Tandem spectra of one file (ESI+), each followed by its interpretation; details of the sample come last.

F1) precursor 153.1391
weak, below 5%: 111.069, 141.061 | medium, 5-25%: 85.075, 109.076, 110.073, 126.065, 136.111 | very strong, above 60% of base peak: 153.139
Best ion formula, uncertain: C9H17N2+. Retention 10.4 min.

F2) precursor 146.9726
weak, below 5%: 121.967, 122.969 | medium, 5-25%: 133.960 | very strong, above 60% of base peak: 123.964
Likely inorganic or metal-containing ion. Estimated probability 0.80. Retention 10.5 min.

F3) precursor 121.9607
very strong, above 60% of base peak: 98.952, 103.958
Likely inorganic or metal-containing ion. A better scan would help confirm this. Estimated probability 0.59. Retention 10.1 min.

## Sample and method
Source: Homo sapiens
MS platform: maXis
Study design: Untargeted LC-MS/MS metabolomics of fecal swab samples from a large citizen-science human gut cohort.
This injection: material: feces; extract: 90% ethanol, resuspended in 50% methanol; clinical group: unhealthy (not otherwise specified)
Data set: AmericanGut3K dataset
